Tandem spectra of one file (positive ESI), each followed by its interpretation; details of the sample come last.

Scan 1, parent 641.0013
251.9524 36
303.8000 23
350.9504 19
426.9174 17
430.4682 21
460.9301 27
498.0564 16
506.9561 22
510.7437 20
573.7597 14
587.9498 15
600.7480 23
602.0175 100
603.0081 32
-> Likely inorganic or metal-containing ion. tR 1.0 min.

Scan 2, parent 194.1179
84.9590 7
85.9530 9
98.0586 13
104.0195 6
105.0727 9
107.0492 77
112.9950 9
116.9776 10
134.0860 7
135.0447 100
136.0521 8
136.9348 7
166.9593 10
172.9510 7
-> Composition C11H16NO2+; not identified further. This scan alone may not settle the call. tR 1.8 min.
Structure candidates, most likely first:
  0.13 (4-carboxyphenyl)methyl-trimethylazanium, C[N+](C)(C)Cc1ccc(C(=O)O)cc1 as [M]+
  0.03 2-phenyl-2-(trimethylazaniumyl)acetate, C[N+](C)(C)C(C(=O)[O-])c1ccccc1 as [M+H]+
  0.03 C[N+](C)(C)CC(=O)c1ccc(O)cc1 as [M]+ (in silico)
  0.81 something else

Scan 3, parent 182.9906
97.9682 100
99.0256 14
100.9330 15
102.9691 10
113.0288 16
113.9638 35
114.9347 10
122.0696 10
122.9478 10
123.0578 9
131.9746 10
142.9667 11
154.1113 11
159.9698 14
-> Likely inorganic or metal-containing ion. tR 2.0 min.

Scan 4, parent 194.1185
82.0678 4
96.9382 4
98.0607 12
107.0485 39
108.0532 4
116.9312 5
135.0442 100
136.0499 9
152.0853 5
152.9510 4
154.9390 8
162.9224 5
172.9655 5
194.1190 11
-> Likely formula C11H15NO2 ([M+H]+, ion C11H16NO2+). This scan alone may not settle the call. tR 2.2 min.

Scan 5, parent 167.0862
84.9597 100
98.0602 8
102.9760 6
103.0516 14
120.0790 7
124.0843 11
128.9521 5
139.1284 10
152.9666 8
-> Ion formula probably C13H11+. May be an in-source fragment. Some main peaks are unassigned, so the spectrum may be mixed. tR 2.3 min.

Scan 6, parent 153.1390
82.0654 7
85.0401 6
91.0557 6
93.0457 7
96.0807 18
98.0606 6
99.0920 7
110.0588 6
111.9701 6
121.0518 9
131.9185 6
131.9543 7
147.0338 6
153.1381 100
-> Fragment formulas: 99.0920 C5H11N2+, 96.0807 C6H10N+, 82.0654 C5H8N+. Composition C9H17N2+; not identified further. tR 2.3 min.

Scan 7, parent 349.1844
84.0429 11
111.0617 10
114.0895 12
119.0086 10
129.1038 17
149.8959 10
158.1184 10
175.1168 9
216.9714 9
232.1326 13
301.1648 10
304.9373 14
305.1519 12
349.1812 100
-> Ion formula probably C18H23F2N4O+. This scan alone may not settle the call. tR 2.4 min.

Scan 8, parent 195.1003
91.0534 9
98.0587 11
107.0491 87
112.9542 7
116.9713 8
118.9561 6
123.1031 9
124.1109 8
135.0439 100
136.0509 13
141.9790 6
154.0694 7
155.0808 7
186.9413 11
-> Likely formula C11H14O3 ([M+H]+, ion C11H15O3+). This scan alone may not settle the call. tR 2.5 min.

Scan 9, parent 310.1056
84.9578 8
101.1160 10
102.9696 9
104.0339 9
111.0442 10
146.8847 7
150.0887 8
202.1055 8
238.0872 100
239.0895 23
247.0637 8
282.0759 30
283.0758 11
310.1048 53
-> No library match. Formula: undetermined. Fragments with one fitting formula: 111.0442 C6H7O2+, 104.0339 C3H6NO3+. tR 2.5 min.

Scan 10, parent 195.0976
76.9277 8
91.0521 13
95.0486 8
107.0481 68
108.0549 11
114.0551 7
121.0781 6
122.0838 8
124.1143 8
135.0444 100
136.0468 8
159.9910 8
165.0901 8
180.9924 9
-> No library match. Formula: undetermined. Fragments with one fitting formula: 108.0549 C5H6N3+. tR 3.1 min.

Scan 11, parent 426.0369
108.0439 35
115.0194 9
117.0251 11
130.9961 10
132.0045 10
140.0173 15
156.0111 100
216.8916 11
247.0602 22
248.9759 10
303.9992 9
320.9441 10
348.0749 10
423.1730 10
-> Likely formula C15H15N5O4S3 ([M+H]+, ion C15H16N5O4S3+). This scan alone may not settle the call. tR 3.3 min.
Structure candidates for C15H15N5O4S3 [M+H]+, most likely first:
  0.16 Cc1nnc(NS(=O)(=O)c2ccc(NS(=O)(=O)c3ccc(N)cc3)cc2)s1 (in silico)
  0.84 something else

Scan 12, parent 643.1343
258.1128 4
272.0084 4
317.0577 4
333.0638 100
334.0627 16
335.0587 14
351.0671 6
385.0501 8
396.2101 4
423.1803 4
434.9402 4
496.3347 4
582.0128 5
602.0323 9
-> Ion formula probably C24H28N8NaO8S2+. This scan alone may not settle the call. tR 3.4 min.

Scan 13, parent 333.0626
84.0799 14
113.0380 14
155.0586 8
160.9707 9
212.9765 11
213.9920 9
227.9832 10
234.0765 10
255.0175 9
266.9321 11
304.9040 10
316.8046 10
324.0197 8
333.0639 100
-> Ion formula probably C12H14N4NaO4S+. This ion alone may not settle the call. tR 3.4 min.

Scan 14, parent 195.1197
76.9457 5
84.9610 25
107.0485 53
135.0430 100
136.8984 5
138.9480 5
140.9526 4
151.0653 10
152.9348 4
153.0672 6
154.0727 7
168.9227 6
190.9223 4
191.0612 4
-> Ion formula probably C11H16NO2+. What was isolated is the M+1 isotope of that ion. tR 3.4 min.

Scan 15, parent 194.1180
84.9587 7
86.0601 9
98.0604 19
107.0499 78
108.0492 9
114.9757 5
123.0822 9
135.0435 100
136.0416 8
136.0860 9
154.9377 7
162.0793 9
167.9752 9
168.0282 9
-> Composition C11H16NO2+; not identified further. This scan alone may not settle the call. tR 3.5 min.
Structure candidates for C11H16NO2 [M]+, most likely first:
  0.30 (4-carboxyphenyl)methyl-trimethylazanium, C[N+](C)(C)Cc1ccc(C(=O)O)cc1
  0.70 something else

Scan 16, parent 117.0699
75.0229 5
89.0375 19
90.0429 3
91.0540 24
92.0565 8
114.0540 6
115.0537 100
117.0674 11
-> Composition C9H9+; not identified further. tR 3.8 min.

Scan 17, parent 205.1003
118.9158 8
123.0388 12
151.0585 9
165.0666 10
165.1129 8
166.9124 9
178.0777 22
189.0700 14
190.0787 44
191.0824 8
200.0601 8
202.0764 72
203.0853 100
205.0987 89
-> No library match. Formula candidates: C16H13+ (score 0.76, explains 48%). tR 3.8 min.

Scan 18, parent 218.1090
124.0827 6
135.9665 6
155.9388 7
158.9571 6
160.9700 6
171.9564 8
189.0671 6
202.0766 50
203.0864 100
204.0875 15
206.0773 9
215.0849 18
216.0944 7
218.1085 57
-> Likely metal adduct ion. tR 3.8 min.

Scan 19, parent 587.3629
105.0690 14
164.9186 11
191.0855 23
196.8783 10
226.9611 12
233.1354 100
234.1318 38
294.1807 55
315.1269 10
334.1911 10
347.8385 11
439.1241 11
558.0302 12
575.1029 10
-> Composition C40H47N2O2+; not identified further. This ion alone may not settle the call. Some main peaks are unassigned, so the spectrum may be mixed. tR 3.9 min.

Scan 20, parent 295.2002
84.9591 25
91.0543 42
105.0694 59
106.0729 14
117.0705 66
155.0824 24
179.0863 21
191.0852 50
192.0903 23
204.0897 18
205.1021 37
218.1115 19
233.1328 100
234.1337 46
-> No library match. Formula: undetermined. Fragments with one fitting formula: 105.0694 C8H9+, 91.0543 C7H7+. Possible markers: 91.0543 (benzyl or tropylium). tR 3.9 min.

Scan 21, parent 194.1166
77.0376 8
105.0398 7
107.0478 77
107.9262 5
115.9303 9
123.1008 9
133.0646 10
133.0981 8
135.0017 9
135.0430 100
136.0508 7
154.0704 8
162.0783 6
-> Composition C11H16NO2+; not identified further. This scan alone may not settle the call. tR 4.0 min.

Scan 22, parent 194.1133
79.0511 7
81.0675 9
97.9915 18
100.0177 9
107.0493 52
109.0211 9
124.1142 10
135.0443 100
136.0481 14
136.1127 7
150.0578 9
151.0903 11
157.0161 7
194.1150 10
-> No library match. Formula: undetermined. tR 4.0 min.

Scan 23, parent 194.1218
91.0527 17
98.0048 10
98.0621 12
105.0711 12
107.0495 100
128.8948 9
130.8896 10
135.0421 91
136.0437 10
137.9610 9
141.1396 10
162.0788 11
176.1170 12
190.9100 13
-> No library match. Formula: undetermined. tR 4.1 min.

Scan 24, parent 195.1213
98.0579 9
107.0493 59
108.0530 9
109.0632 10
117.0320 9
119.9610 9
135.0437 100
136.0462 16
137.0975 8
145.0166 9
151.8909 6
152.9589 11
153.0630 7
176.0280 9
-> Composition C11H16NO2+; not identified further. What was isolated is the M+1 isotope of that ion. tR 4.3 min.

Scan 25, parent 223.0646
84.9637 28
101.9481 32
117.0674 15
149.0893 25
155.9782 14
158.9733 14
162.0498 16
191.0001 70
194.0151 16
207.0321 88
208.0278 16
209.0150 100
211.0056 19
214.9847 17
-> Ion formula probably C9H19S3+. This scan alone may not settle the call. Some main peaks are unassigned, so the spectrum may be mixed. tR 4.5 min.

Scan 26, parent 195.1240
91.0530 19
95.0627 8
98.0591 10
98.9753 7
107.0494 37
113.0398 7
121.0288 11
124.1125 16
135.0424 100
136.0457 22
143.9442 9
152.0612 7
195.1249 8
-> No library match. Formula candidates: C9H15N4O+ (score 0.15, explains 47%). Fragments with one fitting formula: 124.1125 C8H14N+. tR 4.6 min.

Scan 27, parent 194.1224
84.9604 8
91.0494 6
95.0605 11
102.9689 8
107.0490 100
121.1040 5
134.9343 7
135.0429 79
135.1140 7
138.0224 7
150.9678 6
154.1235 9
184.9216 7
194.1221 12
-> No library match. Formula: undetermined. tR 4.6 min.

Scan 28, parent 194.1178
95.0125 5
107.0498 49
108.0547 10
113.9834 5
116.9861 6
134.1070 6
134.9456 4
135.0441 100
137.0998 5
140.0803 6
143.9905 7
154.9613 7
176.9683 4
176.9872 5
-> Composition C11H16NO2+; not identified further. This scan alone may not settle the call. tR 4.7 min.

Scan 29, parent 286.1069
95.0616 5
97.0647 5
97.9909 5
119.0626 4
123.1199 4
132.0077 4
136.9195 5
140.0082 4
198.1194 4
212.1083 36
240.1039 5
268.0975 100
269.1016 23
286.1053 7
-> Ion formula probably C16H16NO4+. This ion alone may not settle the call. tR 4.8 min.

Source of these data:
Acquired on: maXis
Run type: pooled QC
Method: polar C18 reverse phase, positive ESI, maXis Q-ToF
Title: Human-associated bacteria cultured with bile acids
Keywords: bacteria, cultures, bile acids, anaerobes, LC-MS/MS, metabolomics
